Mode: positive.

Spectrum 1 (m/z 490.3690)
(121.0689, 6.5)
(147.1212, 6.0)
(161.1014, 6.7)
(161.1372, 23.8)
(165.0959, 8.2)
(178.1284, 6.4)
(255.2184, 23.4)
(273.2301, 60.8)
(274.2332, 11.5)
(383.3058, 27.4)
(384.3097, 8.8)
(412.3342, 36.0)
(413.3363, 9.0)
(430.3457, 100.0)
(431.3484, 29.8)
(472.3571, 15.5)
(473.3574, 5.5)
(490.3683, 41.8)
Precursor loses H2O to 472.3571, C2H4O2 to 430.3457. It comes off at 371 s.

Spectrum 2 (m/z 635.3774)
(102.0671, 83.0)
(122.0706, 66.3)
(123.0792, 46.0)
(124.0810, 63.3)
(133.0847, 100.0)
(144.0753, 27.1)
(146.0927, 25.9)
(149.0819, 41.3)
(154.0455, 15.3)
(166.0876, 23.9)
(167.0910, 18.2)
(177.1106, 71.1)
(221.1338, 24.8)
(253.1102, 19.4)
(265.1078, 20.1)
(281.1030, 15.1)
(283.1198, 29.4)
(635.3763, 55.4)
Unknown. It comes off at 389 s.

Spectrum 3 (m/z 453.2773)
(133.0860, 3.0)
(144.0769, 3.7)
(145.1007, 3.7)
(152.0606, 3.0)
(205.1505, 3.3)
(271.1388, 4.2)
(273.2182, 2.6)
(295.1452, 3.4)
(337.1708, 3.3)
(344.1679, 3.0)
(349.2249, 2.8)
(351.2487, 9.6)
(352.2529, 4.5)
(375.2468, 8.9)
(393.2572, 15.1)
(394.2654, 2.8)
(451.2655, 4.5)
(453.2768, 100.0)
Precursor loses C2H4O2 to 393.2572, C6H12O6 to 273.2182. Candidate ion formulas, none certain: C24H41N2O4S+ (score 0.17, explains 96%). It comes off at 391 s.

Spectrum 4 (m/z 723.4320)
(102.0679, 32.0)
(117.0910, 9.9) "C6H13O2+"
(124.0804, 23.9)
(133.0854, 100.0) "C6H13O3+"
(134.0907, 9.7)
(144.0756, 30.7)
(146.0930, 32.4)
(155.0983, 14.6)
(166.0888, 31.2)
(168.1065, 14.3)
(177.1109, 59.6) "C8H17O4+"
(178.1162, 8.8)
(188.1025, 18.4)
(210.1148, 15.5)
(221.1371, 25.9) "C10H21O5+"
(254.1438, 8.0)
(265.1633, 9.0) "C12H25O6+"
(481.2615, 7.6)
Likely HO-PEG16-OH, OCCOCCOCCOCCOCCOCCOCCOCCOCCOCCOCCOCCOCCOCCOCCOCCO or a close isomer (C32H66O17, [M+H]+). Confidence 0.90. It comes off at 394 s.
Candidates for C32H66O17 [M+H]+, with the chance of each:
HO-PEG16-OH, OCCOCCOCCOCCOCCOCCOCCOCCOCCOCCOCCOCCOCCOCCOCCOCCO 0.44
something else 0.56

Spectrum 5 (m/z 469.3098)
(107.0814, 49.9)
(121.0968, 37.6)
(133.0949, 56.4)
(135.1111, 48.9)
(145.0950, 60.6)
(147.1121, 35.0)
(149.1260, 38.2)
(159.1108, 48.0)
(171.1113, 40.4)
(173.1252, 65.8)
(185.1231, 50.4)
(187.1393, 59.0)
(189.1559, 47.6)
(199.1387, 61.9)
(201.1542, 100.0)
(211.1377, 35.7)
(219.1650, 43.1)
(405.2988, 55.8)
Small ions: 135.1111 C5H15N2O2+. It comes off at 396 s.

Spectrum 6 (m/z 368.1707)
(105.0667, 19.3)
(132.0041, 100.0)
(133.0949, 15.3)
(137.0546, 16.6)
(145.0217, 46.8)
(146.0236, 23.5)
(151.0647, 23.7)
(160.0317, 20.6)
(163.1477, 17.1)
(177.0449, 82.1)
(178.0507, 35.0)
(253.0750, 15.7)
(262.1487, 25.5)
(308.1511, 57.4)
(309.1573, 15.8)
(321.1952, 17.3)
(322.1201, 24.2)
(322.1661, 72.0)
Precursor loses CH2O2 to 322.1661, C2H4O2 to 308.1511. It comes off at 398 s.

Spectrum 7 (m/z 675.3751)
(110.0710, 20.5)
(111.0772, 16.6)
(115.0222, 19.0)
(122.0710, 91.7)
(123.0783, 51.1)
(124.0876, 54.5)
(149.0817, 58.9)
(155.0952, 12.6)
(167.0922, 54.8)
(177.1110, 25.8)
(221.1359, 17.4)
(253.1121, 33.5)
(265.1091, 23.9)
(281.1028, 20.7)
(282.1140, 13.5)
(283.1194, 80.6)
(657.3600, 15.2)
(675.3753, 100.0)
Precursor loses H2O to 657.3600. It comes off at 406 s.

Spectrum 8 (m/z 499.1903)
(58.9961, 10.4)
(120.0845, 7.9)
(123.0770, 7.8) "C6H12NaO+"
(124.0905, 8.3)
(137.0597, 22.1) "C8H9O2+"
(152.0697, 8.1)
(153.0538, 21.1)
(163.0753, 13.8) "C10H11O2+"
(179.0692, 35.7)
(203.1478, 8.7)
(228.2234, 8.4)
(250.1655, 8.0)
(339.2616, 9.7)
(357.1741, 8.9)
(379.1469, 28.2)
(419.2690, 10.2)
(439.1708, 31.1) "C23H28NaO7+ loss of C2H4O2"
(499.1884, 100.0) "C25H32NaO9+ precursor"
Tentative composition C25H32NaO9+. This scan alone may not settle the call. Confidence 0.76. It comes off at 409 s.
Candidates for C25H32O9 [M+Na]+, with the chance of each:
COc1cc(CCC(CC(CCc2cc(O)c(O)c(OC)c2)OC(C)=O)OC(C)=O)ccc1O 0.14
something else 0.86

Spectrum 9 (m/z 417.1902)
(105.0711, 8.0) "C8H9+"
(123.0427, 8.2) "C7H7O2+"
(131.0500, 19.4) "C9H7O+"
(137.0602, 100.0) "C8H9O2+"
(138.0646, 16.5)
(147.0432, 7.2) "C9H7O2+"
(153.0549, 45.7) "C8H9O3+"
(154.0521, 8.5)
(161.0564, 7.6)
(161.1307, 8.7) "C12H17+"
(163.0746, 53.2) "C10H11O2+"
(164.0790, 8.2)
(179.0699, 27.5) "C10H11O3+"
(193.0875, 9.8) "C11H13O3+"
(213.1654, 8.1) "C16H21+"
(217.1219, 9.3) "C14H17O2+"
(252.2310, 8.0)
(295.1462, 12.6)
C23H29O7+; most likely C23H28O7 as [M+H]+. No structure assigned. Confidence 0.77. It comes off at 413 s.

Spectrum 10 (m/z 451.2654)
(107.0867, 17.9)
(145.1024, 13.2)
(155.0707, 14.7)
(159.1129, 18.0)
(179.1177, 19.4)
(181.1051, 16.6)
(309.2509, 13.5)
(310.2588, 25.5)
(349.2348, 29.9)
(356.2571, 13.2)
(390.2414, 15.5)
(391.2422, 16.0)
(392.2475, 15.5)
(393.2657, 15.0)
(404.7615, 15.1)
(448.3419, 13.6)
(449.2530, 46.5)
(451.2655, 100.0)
Precursor loses C2H4O2 to 391.2422. Small ions: 107.0867 C8H11+. It comes off at 415 s.

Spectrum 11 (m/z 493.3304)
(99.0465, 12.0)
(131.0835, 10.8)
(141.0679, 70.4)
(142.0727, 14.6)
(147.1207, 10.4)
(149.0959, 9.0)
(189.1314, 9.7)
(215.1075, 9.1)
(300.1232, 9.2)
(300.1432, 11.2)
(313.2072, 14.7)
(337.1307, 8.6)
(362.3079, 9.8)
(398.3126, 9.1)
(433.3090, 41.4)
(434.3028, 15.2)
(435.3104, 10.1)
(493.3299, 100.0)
Precursor loses C2H4O2 to 433.3090. It comes off at 437 s.

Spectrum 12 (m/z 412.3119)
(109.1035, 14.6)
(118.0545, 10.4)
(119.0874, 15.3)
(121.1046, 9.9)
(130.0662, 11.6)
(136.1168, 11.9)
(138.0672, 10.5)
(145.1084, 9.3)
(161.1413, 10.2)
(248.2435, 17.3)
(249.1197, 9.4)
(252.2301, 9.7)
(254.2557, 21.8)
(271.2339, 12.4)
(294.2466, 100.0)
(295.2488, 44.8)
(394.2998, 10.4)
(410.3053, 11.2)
Precursor loses H2O to 394.2998. Small ions: 161.1413 C6H17N4O+. It comes off at 451 s.

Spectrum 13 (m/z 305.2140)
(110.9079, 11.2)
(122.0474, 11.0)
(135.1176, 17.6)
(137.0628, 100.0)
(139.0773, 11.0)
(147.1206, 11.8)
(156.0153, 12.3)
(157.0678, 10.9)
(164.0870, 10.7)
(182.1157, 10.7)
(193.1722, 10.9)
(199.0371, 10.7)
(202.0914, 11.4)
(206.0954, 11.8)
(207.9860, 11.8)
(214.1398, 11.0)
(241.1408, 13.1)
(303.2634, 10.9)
Small ions: 135.1176 C10H15+. Candidate ion formulas, none certain: C16H33O3S+ (score 0.15, explains 42%). It comes off at 464 s.

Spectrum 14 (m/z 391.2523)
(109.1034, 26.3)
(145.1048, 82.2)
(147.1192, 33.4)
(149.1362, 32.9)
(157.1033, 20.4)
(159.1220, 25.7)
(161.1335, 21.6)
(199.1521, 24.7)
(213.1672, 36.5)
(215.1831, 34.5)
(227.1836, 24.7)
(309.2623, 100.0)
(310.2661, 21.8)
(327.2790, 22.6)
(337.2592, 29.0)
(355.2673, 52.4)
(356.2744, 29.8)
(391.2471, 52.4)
No confident match or formula. It comes off at 468 s.

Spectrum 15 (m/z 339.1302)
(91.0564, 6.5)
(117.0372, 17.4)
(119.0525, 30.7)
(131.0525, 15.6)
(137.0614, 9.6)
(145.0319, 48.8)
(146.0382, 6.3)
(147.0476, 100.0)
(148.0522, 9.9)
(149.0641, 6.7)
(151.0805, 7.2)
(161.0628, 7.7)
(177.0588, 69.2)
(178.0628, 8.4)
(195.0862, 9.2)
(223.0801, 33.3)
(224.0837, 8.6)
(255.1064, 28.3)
Tentative composition C19H19N2O4+. This scan alone may not settle the call. Much of the strong signal is not assigned to this ion. It comes off at 470 s.

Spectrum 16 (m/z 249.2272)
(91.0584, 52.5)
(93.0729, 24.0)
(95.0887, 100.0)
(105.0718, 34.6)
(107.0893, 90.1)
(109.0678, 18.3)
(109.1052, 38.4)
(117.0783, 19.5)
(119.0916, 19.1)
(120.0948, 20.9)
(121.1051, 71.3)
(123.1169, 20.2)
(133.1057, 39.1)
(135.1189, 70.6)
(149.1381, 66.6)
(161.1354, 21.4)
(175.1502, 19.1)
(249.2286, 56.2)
Small ions: 149.1381 C5H17N4O+. It comes off at 482 s.

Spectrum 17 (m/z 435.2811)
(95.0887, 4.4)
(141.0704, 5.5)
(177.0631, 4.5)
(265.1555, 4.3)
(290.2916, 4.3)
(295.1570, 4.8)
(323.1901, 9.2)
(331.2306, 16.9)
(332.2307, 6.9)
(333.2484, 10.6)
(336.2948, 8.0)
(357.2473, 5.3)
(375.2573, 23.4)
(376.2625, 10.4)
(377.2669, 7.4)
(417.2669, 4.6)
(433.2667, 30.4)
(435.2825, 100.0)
Precursor loses C2H4O2 to 375.2573. It comes off at 499 s.

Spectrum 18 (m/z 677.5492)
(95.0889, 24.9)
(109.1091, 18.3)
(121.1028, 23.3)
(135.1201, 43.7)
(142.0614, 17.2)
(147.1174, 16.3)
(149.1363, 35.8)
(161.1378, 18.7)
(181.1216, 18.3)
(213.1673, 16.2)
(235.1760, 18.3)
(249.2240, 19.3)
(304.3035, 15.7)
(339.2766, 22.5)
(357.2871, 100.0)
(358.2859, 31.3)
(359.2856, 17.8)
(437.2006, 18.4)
Small ions: 121.1028 C9H13+. It comes off at 504 s.

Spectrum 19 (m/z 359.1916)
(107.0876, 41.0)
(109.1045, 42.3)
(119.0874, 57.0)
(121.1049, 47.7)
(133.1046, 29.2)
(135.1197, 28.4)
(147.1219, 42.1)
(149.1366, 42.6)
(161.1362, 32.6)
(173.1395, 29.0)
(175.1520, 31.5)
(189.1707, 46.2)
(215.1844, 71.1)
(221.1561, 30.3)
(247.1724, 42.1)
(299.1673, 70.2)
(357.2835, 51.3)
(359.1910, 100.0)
Not annotated. It comes off at 513 s.

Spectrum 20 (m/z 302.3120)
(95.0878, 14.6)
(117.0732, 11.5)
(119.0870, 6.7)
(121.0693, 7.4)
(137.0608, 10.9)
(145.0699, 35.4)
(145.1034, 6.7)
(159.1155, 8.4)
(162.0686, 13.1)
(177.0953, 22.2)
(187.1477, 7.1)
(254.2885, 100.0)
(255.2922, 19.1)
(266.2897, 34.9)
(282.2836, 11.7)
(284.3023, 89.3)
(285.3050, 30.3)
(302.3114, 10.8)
Precursor loses H2O to 284.3023, 2 H2O to 266.2897. It comes off at 514 s.

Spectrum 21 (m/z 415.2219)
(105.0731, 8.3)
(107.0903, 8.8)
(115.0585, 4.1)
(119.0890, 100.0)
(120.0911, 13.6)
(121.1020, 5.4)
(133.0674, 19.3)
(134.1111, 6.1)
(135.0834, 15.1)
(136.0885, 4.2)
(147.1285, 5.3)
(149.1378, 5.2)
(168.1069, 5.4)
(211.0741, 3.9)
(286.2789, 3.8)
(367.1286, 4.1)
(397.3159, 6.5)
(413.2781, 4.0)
Small ions: 149.1378 C5H17N4O+, 121.1020 C9H13+. It comes off at 518 s.

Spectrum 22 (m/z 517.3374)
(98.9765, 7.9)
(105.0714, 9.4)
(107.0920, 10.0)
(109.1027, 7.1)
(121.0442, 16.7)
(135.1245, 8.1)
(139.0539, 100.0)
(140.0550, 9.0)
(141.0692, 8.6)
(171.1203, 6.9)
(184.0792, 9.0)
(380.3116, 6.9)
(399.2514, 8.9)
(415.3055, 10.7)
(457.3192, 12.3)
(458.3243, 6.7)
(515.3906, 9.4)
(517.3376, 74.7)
Precursor loses C2H4O2 to 457.3192. Small ions: 109.1027 C8H13+. It comes off at 518 s.

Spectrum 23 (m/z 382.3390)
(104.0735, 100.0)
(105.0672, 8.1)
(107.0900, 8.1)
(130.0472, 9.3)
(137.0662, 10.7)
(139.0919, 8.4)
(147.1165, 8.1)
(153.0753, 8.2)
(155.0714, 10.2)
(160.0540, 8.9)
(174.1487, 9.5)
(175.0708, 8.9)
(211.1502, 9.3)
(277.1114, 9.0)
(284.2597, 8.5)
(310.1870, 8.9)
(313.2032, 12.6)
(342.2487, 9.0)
Unknown. It comes off at 524 s.

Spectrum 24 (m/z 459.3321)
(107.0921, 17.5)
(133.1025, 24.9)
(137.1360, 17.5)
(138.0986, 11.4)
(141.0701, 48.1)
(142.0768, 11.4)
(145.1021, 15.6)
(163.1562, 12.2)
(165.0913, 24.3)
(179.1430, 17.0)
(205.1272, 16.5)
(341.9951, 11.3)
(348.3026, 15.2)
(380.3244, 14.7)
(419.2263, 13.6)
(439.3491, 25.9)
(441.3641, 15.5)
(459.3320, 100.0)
Small ions: 163.1562 C6H19N4O+. It comes off at 528 s.

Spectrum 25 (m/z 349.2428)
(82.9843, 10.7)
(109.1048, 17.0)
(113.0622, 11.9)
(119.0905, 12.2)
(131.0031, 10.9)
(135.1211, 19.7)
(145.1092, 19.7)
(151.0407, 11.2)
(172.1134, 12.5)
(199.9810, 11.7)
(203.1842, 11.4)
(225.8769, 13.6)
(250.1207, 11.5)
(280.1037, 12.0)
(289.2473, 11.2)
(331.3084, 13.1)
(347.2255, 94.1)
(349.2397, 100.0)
Precursor loses C6H10O4 to 203.1842. It comes off at 542 s.

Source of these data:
Organism: Homo sapiens
Acquired on: maXis
Study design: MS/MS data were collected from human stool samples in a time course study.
Sample: material: stool; method: maXis instrument, MS/MS
Title: Human Stool Study from Human Stool
Tags: Human, Time Course, Stool
